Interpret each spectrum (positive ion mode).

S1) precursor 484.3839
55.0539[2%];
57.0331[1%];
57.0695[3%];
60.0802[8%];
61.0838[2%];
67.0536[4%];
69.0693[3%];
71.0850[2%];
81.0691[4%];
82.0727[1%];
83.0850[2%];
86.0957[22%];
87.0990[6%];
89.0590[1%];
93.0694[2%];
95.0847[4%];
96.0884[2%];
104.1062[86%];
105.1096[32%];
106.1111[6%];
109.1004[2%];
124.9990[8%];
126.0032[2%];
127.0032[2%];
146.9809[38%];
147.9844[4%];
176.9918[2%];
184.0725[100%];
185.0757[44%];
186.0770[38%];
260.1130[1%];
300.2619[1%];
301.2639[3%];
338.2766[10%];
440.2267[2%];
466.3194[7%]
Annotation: Low-mass fragments fit 104.1062 C5H14NO+, 86.0957 C5H12N+, 60.0802 C3H10N+. Often a marker: 104.1062 (choline); isomers are possible. Formula: undetermined. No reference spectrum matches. Eluted at 13.0 min.

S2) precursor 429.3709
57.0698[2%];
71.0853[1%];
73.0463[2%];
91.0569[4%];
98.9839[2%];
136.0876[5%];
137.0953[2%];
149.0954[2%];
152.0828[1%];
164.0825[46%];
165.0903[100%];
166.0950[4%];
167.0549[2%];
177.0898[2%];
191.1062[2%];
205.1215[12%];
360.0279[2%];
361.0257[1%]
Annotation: C29H49O2+; most likely C29H48O2 as [M+H]+. No structure assigned. Class: Prenol lipids. This scan alone may not settle the call. Eluted at 13.0 min.
Possible structures for C29H48O2 [M+H]+ (probability): Cc1c(C)c2c(c(C)c1O)C=CC(C)(CCCC(C)CCCC(C)CCCC(C)C)O2: 0.10 | not listed: 0.90

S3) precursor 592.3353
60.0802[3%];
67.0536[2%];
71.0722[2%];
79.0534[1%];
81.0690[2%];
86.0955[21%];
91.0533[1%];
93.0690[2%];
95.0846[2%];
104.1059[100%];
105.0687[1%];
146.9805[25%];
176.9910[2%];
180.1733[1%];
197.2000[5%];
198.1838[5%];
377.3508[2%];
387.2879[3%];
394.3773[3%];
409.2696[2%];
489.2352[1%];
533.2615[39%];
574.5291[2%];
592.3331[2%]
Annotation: Precursor loses C3H9N to 533.2615. Likely the lipid LPC 22:5 (C30H52NO7P, [M+Na]+). Eluted at 13.1 min.

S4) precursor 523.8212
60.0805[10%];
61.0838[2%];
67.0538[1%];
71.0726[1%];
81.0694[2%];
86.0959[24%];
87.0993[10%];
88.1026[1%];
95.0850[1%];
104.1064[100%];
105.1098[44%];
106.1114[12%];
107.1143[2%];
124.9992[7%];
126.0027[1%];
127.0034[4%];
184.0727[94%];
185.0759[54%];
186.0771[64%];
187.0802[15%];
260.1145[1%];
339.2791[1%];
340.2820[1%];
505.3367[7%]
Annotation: Low-mass fragments fit 104.1064 C5H14NO+, 86.0959 C5H12N+, 60.0805 C3H10N+. Often a marker: 104.1064 (choline); isomers are possible. Formula: undetermined. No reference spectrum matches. Eluted at 13.1 min.

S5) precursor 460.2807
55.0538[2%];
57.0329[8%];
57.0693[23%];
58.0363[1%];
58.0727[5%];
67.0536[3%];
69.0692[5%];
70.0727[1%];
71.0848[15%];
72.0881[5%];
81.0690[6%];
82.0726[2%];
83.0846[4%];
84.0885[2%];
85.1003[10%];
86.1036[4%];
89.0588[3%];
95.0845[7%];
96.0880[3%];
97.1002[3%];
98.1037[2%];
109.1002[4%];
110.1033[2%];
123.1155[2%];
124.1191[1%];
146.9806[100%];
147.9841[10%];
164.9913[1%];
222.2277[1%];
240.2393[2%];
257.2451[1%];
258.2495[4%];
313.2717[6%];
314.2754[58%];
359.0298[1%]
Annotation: Tentative composition C23H43NO6P+. Another ion of the same compound would help confirm this. Eluted at 13.1 min.

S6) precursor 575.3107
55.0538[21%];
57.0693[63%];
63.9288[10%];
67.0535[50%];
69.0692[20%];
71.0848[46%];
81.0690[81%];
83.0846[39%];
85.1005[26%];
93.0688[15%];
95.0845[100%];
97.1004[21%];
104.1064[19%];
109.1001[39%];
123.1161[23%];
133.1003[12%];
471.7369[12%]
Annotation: Low-mass fragments fit 109.1001 C8H13+, 95.0845 C7H11+, 85.1005 C6H13+, 83.0846 C6H11+, 81.0690 C6H9+, 71.0848 C5H11+, 67.0535 C5H7+, 57.0693 C4H9+. Formula: undetermined. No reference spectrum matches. Eluted at 13.0 min.

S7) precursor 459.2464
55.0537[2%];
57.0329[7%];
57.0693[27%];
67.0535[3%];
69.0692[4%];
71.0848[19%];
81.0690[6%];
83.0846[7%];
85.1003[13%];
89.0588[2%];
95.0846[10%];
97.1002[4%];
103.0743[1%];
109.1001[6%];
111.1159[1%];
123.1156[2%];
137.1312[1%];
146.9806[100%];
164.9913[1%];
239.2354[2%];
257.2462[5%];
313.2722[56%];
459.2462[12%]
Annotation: Tentative composition C21H41NaO7P+. Class: Glycerophospholipids. Eluted at 13.1 min.
Possible structures for C21H41O7P [M+Na]+ (probability): CCCCCCCCCCCCCCCC(=O)OCC(O)COP1(=O)OCCO1 (in silico): 0.12 | not listed: 0.88

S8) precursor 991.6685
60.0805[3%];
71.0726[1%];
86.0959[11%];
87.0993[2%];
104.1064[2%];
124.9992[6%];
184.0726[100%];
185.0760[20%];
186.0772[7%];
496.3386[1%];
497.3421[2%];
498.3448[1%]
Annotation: Tentative composition C48H101N2O14P2+. Eluted at 13.1 min.

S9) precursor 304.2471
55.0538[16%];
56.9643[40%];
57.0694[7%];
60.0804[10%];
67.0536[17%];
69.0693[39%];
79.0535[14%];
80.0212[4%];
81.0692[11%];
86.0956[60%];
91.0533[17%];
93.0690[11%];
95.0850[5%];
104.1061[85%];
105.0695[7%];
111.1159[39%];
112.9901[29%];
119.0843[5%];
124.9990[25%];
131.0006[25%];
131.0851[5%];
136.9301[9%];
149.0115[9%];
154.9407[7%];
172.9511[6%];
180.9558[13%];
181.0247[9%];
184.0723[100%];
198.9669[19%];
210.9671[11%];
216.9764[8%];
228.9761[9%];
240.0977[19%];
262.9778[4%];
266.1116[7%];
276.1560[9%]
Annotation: Low-mass fragments fit 111.1159 C8H15+, 104.1061 C5H14NO+, 91.0533 C7H7+, 86.0956 C5H12N+, 79.0535 C6H7+, 69.0693 C5H9+, 67.0536 C5H7+, 55.0538 C4H7+. Often a marker: 104.1061 (choline), 91.0533 (benzyl or tropylium); isomers are possible. Formula: undetermined. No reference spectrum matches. Eluted at 13.1 min.

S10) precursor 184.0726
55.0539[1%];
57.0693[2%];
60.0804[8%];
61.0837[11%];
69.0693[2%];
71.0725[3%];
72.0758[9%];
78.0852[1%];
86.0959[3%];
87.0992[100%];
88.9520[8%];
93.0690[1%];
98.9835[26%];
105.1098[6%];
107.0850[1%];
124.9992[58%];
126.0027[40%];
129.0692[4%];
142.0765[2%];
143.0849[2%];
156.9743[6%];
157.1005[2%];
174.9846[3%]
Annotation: Precursor loses C3H9N to 124.9992. Composition C5H15NO4P+; not identified further. Much of the strong signal is not assigned to this ion. Eluted at 13.1 min.

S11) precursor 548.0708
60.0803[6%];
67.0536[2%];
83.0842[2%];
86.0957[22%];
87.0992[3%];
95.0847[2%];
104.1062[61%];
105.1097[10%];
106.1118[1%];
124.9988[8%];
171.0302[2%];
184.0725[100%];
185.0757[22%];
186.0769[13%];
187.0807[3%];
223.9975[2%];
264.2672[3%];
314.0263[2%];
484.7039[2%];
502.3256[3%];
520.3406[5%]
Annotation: Low-mass fragments fit 104.1062 C5H14NO+, 86.0957 C5H12N+, 60.0803 C3H10N+. Often a marker: 104.1062 (choline); isomers are possible. Formula: undetermined. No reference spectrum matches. Eluted at 13.1 min.

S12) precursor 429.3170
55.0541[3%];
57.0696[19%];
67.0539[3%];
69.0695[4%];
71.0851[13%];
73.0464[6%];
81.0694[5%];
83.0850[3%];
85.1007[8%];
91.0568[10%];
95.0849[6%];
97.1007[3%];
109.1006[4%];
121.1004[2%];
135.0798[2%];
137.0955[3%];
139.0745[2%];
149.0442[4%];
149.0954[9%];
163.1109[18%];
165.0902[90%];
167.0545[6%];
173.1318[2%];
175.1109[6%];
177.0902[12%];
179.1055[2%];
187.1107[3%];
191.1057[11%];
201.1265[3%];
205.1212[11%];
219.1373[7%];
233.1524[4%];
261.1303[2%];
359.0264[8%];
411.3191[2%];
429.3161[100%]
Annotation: Reads as siloxane background ion. This scan alone may not settle the call. Eluted at 13.1 min.

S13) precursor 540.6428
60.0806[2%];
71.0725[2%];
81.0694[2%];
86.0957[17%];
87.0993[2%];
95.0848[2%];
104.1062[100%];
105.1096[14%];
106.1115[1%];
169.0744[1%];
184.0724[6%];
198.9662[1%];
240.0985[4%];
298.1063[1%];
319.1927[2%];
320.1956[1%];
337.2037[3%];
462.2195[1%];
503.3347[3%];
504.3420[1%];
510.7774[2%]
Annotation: Low-mass fragments fit 104.1062 C5H14NO+, 86.0957 C5H12N+. Often a marker: 104.1062 (choline); isomers are possible. Formula: undetermined. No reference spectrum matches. Eluted at 13.1 min.

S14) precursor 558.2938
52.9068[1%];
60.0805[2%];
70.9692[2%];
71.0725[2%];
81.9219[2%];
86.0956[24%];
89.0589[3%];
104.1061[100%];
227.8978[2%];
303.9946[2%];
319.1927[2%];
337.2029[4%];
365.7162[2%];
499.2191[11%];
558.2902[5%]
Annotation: Precursor loses C3H9N to 499.2191. A weak lead: LPC 18:2, C26H50NO7P, [M+K]+. Eluted at 13.1 min.

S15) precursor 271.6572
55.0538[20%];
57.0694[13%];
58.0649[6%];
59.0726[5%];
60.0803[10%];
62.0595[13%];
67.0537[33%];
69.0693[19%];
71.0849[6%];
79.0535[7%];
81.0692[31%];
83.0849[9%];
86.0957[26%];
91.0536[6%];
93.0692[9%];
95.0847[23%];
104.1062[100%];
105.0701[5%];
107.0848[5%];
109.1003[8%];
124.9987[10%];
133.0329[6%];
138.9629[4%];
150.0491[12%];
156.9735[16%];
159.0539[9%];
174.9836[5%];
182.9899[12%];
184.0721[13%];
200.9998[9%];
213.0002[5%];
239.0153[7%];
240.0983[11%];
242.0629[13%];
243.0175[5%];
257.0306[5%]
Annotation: Low-mass fragments fit 71.0849 C5H11+, 69.0693 C5H9+, 67.0537 C5H7+, 62.0595 C2H8NO+, 60.0803 C3H10N+, 58.0649 C3H8N+, 57.0694 C4H9+, 55.0538 C4H7+. Formula: undetermined. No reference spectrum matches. Eluted at 13.1 min.

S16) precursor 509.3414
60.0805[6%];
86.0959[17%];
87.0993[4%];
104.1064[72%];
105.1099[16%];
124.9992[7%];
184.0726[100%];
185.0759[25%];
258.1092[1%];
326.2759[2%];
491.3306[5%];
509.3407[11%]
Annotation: A weak lead: LPC 17:1, C25H50NO7P, [M+H]+. The selected precursor is its M+1 isotope peak. Eluted at 13.1 min.

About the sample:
Source: Homo sapiens
Mass spectrometer: Orbitrap Fusion Lumos
Study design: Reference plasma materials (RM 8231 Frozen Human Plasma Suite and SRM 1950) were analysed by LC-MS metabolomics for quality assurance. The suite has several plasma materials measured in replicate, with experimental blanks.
Run details: method: C18 HSS T3, positive mode; group: suite 2 material B; extract: cold ethanol protein precipitation; material: plasma (NIST RM 8231 suite)
Project: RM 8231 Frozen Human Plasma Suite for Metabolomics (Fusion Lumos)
